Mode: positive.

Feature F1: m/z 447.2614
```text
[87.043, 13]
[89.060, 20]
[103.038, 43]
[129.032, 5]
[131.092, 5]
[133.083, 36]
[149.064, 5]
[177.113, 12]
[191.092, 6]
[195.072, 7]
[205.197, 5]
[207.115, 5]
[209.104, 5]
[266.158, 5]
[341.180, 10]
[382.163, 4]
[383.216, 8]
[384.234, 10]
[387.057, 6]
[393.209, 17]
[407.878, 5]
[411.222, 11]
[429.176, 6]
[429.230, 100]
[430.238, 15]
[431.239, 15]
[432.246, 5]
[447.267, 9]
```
Small ions: 103.038 C4H7O3+, 89.060 C4H9O2+, 87.043 C4H7O2+. Possible markers: 89.060 (polyethylene glycol unit). Candidate ion formulas, none certain: C20H39N4O5S+ (77% of fragment height). Retention 2.6 min.

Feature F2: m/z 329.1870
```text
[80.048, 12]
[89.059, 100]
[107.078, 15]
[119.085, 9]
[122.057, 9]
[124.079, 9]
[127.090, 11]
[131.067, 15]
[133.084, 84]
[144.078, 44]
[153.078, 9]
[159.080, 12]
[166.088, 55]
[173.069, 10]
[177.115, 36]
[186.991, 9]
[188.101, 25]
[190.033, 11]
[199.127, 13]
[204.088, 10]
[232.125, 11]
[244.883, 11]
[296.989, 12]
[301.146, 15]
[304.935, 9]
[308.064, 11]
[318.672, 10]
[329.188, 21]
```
Small ions: 119.085 C9H11+, 89.059 C4H9O2+. Possible markers: 89.059 (polyethylene glycol unit). Retention 3.0 min.

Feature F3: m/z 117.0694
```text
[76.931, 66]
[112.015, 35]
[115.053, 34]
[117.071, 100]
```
Tentative composition C9H9+. Possibly formed in the source. Retention 2.6 min.

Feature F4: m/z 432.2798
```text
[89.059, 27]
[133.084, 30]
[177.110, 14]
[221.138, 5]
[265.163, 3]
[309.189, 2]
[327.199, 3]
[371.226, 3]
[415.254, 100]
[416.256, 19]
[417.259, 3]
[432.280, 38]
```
[M+NH4]+ of C18H38O10, probably Nonaethylene glycol, OCCOCCOCCOCCOCCOCCOCCOCCOCCO. Class: Organooxygen compounds. Retention 2.6 min.
Candidates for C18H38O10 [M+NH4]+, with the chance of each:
  Nonaethylene glycol, OCCOCCOCCOCCOCCOCCOCCOCCOCCO 0.87
  other 0.13
Peak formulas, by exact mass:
  89.059 C4H9O2+ (piece *CCOCCO)
  221.138 C10H21O5+ (piece *CCOCCOCCOCCOCCO)
  415.254 C18H39O10+ loss of NH3
  432.280 C18H42NO10+ (precursor)

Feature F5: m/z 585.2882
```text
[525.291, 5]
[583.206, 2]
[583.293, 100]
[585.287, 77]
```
Tentative composition C24H50KO13+. A better scan would help confirm this. Retention 2.9 min.

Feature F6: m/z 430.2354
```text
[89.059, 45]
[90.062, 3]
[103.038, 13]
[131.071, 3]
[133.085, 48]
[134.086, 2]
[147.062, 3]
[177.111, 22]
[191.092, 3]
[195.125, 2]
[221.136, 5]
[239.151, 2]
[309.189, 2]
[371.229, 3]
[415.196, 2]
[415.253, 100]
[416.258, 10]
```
Small ions: 103.038 C4H7O3+, 89.059 C4H9O2+. Possible markers: 89.059 (polyethylene glycol unit). Retention 2.6 min.

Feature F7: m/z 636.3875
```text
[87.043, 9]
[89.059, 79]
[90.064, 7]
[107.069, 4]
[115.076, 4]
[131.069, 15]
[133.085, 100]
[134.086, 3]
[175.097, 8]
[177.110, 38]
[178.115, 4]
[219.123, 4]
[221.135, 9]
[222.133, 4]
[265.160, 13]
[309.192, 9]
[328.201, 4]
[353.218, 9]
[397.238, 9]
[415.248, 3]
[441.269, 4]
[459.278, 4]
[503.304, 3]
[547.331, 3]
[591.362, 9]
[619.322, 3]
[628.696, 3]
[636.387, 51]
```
Small ions: 89.059 C4H9O2+, 87.043 C4H7O2+. Possible markers: 89.059 (polyethylene glycol unit). Retention 3.0 min.

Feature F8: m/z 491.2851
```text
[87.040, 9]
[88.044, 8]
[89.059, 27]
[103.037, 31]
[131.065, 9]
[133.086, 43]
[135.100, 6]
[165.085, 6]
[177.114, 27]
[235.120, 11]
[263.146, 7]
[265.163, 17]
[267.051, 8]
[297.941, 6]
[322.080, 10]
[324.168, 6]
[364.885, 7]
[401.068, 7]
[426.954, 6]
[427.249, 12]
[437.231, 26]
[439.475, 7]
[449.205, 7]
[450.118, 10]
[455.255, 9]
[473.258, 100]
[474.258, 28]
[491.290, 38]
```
Precursor loses NH3 to 474.258. Small ions: 89.059 C4H9O2+. Possible markers: 89.059 (polyethylene glycol unit). Retention 2.7 min.

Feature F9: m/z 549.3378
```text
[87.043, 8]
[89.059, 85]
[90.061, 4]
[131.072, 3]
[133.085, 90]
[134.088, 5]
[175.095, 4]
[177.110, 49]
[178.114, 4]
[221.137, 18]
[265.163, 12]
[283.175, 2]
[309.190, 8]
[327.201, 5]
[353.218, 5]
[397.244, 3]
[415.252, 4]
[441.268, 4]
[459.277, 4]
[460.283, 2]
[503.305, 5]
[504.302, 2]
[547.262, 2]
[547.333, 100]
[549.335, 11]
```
Small ions: 89.059 C4H9O2+, 87.043 C4H7O2+. Possible markers: 89.059 (polyethylene glycol unit). Retention 2.9 min.

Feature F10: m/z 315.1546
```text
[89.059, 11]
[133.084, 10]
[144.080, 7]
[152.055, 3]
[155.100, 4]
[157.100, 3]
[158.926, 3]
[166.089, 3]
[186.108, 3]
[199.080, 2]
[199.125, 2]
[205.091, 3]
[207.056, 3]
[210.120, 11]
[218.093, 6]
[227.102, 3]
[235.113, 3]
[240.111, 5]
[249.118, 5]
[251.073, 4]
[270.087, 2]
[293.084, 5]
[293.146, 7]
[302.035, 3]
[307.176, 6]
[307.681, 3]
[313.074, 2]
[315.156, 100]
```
Small ions: 89.059 C4H9O2+. Possible markers: 89.059 (polyethylene glycol unit). Retention 3.0 min.

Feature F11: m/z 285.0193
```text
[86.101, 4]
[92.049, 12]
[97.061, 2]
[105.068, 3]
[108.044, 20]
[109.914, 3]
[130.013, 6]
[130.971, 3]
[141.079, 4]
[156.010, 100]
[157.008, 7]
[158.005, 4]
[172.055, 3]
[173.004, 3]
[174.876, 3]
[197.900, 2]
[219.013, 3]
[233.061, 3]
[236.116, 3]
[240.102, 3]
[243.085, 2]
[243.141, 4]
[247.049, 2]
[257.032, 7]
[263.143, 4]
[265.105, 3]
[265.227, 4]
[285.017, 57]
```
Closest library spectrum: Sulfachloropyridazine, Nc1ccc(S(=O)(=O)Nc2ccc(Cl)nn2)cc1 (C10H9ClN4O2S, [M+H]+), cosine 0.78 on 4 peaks; too weak to name it. Retention 2.8 min.

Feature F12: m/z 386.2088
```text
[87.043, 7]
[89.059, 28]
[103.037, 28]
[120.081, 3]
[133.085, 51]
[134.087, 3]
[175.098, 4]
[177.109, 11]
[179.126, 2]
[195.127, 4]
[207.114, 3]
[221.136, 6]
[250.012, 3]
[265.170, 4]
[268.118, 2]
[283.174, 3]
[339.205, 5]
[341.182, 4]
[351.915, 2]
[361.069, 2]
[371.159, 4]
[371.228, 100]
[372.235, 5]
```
Likely magnesium adduct ion: MgC13H34N2O9+. A better scan would help confirm this. Retention 2.5 min.

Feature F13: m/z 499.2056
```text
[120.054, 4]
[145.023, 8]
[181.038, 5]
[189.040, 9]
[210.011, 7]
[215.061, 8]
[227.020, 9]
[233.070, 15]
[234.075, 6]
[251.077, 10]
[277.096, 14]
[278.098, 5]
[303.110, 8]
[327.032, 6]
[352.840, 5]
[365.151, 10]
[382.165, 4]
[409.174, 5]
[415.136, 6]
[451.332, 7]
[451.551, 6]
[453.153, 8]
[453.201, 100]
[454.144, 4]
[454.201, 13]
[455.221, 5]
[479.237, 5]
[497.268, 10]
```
Precursor loses CH2O2 to 453.201. Candidate ion formulas, none certain: C26H31N2O8+ (78% of fragment height). Retention 2.6 min.

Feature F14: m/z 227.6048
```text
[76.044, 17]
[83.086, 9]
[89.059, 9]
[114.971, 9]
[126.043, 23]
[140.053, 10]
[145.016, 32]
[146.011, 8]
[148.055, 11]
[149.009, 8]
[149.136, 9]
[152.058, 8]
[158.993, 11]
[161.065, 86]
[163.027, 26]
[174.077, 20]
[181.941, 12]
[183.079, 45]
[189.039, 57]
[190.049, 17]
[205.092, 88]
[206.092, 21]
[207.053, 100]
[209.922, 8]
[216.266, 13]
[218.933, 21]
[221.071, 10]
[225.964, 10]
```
Unassigned. Retention 2.6 min.

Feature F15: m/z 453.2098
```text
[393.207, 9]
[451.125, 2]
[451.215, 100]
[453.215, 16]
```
Composition C18H38KO10+; not identified further. Another ion of the same compound would help confirm this. Much of the strong signal is not assigned to this ion. Retention 2.6 min.

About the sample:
Organism or sample type: Homo sapiens
Mass spectrometer: maXis impact HD
Material: stool (fecal swab)
Method: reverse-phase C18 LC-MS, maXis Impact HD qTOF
Extract: 90% ethanol-water
Data set: American Gut Phase 1 - Metabolomics
